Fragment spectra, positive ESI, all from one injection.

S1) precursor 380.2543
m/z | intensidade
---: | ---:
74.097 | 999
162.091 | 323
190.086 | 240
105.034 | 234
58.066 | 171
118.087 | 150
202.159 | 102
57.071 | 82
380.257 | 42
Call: Tentative composition C20H34N3O4+. Another ion of the same compound would help confirm this. Confidence 0.56. Elutes at 313 s.
Peak assignments: 380.257 C20H34N3O4+ (precursor); 202.159 C14H20N+ (loss of C6H14N2O4); 190.086 C11H12NO2+ (loss of C9H22N2O2); 162.091 C10H12NO+; 118.087 C5H12NO2+; 105.034 C7H5O+; 74.097 C4H12N+; 58.066 C3H8N+; 57.071 C4H9+

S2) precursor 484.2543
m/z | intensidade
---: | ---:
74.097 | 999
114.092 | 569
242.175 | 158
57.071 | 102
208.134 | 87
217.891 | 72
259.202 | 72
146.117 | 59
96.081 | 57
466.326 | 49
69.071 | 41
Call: Fragments with one fitting formula: 114.092 C6H12NO+, 96.081 C6H10N+, 74.097 C4H12N+. No formula scored well. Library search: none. Elutes at 315 s.

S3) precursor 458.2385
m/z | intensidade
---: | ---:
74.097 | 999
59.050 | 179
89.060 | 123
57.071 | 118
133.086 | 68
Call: Tentative composition C22H36NO9+. Another ion of the same compound would help confirm this. Confidence 0.75. Elutes at 315 s.
Peak assignments: 133.086 C6H13O3+; 89.060 C4H9O2+; 74.097 C4H12N+; 59.050 C3H7O+; 57.071 C4H9+

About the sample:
Source given for the study: environmental samples
Mass spectrometer: Q Exactive
Run details: method: LC-MS/MS positive mode, Q Exactive; material: seawater dissolved organic matter (PPL extract); setting: CTD cast seawater
Data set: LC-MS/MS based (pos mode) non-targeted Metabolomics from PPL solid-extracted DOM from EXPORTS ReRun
Keywords: dom, EXPORTS, Marine Metabolomics
